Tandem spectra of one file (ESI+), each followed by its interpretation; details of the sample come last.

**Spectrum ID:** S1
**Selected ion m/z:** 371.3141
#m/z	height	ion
55.057	3.3
57.073	6.3
59.063	32.7
71.088	7.2
83.051	8.3
101.060	24.5	C5H9O2+
111.044	31.7	C6H7O2+
116.968	43.8
118.985	3.3
129.055	100.0	C6H9O3+
134.978	5.1
147.066	25.2	C6H11O4+
159.014	2.8
184.856	6.0
195.036	92.3
232.984	5.0
241.179	23.6	C14H25O3+ (C8H18O lost)
259.191	29.5	C14H27O4+ (C8H16 lost)
268.262	4.3
268.952	8.3
293.006	5.4
295.001	5.7
310.995	12.5
311.013	3.9
329.008	27.1
353.042	7.5
355.077	3.7
371.316	76.2	C22H43O4+ (precursor)
END
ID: The ion is C22H43O4+. This scan alone may not settle the call. Estimated probability 0.93. Eluted at 257 s.

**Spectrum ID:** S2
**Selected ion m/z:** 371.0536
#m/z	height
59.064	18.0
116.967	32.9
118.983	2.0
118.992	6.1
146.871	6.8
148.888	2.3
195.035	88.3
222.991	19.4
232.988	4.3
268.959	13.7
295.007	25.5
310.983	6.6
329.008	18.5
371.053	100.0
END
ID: Reads as metal adduct ion. This scan alone may not settle the call. Estimated probability 0.69. Eluted at 266 s.

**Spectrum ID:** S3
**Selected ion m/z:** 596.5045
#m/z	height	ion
89.059	3.0
133.083	3.9
133.097	1.8
169.056	1.3
177.113	3.1
179.102	1.7
184.073	3.6
207.103	6.3	C12H15O3+
221.147	1.5
225.112	4.5	C12H17O4+
327.193	1.8
397.367	1.5
402.196	5.6
410.259	2.6
411.276	3.4
477.389	11.4
491.421	1.1
508.263	2.3
535.269	1.8
535.452	2.4
536.260	19.9
554.269	2.4
554.287	5.0
561.446	5.2
561.472	3.4	C32H65O7+ (H2O + NH3 lost)
563.100	1.8
579.481	40.5	C32H67O8+ (NH3 lost)
596.507	100.0	C32H70NO8+ (precursor)
END
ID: Best ion formula, uncertain: C32H70NO8+. Estimated probability 0.66. Eluted at 265 s.
Candidates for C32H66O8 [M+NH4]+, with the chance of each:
  CCCCCCCCCCCCCCCCCCOCCOCCOCCOCCOCCOCCOCCO (54%)
  not listed (46%)

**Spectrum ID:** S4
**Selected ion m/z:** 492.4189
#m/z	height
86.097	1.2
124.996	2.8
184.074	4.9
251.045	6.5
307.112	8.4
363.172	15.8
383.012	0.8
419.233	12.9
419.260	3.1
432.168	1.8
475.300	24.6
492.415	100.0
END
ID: Best ion formula, uncertain: C27H59NO4P+. Eluted at 254 s.

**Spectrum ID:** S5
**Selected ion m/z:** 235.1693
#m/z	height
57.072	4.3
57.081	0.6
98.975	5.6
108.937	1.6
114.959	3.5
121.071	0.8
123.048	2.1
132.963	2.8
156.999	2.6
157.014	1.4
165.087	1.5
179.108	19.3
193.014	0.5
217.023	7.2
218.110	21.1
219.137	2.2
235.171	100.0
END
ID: Best ion formula, uncertain: C15H23O2+. This spectrum alone may not be enough to confirm it. Eluted at 259 s.

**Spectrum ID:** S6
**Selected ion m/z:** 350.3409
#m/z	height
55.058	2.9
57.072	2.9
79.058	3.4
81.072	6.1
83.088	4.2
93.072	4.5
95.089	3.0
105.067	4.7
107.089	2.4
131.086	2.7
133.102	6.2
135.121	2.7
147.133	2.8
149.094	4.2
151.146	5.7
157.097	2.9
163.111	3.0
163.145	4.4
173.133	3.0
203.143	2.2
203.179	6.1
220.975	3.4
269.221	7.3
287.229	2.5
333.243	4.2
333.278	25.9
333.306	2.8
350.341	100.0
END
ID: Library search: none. No confident formula. Low-mass fragments fit 133.102 C10H13+, 131.086 C10H11+. Eluted at 269 s.

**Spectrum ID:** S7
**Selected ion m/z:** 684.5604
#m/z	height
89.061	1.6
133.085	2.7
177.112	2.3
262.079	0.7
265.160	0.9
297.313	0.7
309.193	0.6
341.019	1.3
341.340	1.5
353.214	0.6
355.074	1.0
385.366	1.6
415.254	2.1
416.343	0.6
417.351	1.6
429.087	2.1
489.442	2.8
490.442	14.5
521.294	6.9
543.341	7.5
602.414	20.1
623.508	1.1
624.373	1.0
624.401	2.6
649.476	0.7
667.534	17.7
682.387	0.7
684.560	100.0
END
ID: Best ion formula, uncertain: C36H78NO10+. This scan alone may not settle the call. Eluted at 253 s.

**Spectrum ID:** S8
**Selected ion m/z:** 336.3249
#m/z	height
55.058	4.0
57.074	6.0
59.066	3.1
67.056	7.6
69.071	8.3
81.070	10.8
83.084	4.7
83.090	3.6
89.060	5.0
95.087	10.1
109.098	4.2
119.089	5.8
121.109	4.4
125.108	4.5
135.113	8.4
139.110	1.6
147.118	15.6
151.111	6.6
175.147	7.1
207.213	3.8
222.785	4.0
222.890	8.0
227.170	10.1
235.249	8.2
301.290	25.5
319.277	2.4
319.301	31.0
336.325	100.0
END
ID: The ion is C22H42NO+. Eluted at 253 s.

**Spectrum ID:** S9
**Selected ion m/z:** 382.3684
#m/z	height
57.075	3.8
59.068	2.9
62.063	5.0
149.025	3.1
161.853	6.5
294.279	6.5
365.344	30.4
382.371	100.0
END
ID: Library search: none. Tentative formulas, best first: C24H48NO2+ 0.57. Top candidate: [M+H]+ of C24H47NO2. Under C24H48NO2+: fragments: 365.344 C24H45O2+, 294.279 C19H36NO+. Losses from the precursor: NH3 to 365.344. Eluted at 264 s.

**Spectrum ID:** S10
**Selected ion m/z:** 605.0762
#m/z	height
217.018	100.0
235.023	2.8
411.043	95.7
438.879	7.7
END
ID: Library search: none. Tentative formulas, best first: C26H21O17+ 0.41; C18H27N2O17P2+ 0.11. Eluted at 268 s.

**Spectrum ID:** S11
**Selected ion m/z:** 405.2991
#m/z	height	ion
57.074	11.1
71.087	18.6	C5H11+
85.102	6.2
113.141	4.8
123.115	2.5
127.149	12.7	C9H19+
149.023	48.0	C8H5O3+
195.038	33.1
211.030	6.6
217.027	3.3
261.150	20.1	C16H21O3+ (C9H20O lost)
282.971	7.6
293.173	11.6	C17H25O4+ (C8H16 lost)
405.301	100.0	C25H41O4+ (precursor)
END
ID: [M+H]+ of C25H40O4; a weak lead is 2-O-(6-methylheptyl) 1-O-nonyl benzene-1,2-dicarboxylate, CCCCCCCCCOC(=O)c1ccccc1C(=O)OCCCCCC(C)C or something close to it. Likely class: Benzene and substituted derivatives. Estimated probability 0.52. Eluted at 264 s.

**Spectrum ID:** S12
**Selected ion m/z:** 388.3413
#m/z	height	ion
57.069	6.0	C4H9+
59.063	2.3
89.062	7.8
101.060	15.4	C5H9O2+
111.044	13.5	C6H7O2+
111.058	2.8
129.055	87.6	C6H9O3+
147.063	27.9
149.061	2.2
195.038	3.7
241.179	28.6
259.188	39.6
266.997	5.8
304.926	4.6
353.281	5.0
353.293	3.3
353.342	15.0
355.068	6.7
371.186	6.8
371.234	29.5
371.270	8.5
371.317	100.0	C22H43O4+ (NH3 lost)
373.439	5.1
END
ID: Best ion formula, uncertain: C22H46NO4+. Another ion of the same compound would help confirm this. Estimated probability 0.71. Eluted at 262 s.

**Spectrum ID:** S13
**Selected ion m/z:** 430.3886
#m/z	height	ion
59.063	1.8
71.089	0.8
95.086	0.7
98.097	1.4	C6H12N+
116.109	0.8
123.119	0.7
156.138	4.3	C9H18NO+
171.100	1.6
174.148	17.7	C9H20NO2+
195.043	0.7
283.949	1.5
297.277	13.1	C19H37O2+ (C6H15NO2 lost)
371.055	0.7
372.048	1.0
395.250	0.6
395.348	4.3
412.375	1.1
413.247	1.0
413.289	1.3
413.346	1.5
413.365	2.1	C25H49O4+ (NH3 lost)
413.391	1.2
430.388	100.0	C25H52NO4+ (precursor)
END
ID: Best ion formula, uncertain: C25H52NO4+. This scan alone may not settle the call. Estimated probability 0.82. Eluted at 252 s.

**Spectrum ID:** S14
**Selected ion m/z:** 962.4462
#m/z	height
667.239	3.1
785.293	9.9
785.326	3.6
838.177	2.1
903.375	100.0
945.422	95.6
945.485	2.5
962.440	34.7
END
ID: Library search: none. No confident formula. Losses from the precursor: NH3 to 945.422, C3H9N to 903.375. Eluted at 268 s.

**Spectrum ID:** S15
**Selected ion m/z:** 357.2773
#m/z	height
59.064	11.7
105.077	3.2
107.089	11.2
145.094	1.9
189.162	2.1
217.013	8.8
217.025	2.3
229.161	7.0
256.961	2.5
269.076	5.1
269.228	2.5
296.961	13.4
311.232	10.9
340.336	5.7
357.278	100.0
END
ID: Best ion formula, uncertain: C24H37O2+. This scan alone may not settle the call. Eluted at 262 s.

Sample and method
Organism or sample type: Mus musculus
Sample metadata: material: Sciatic Nerve; genotype: db/m control; health: control; method: positive ion mode
Title: Metabolomics Workbench ST000667 - GNPS - Diabetic Microvascular Plasma/Tissue Comparison
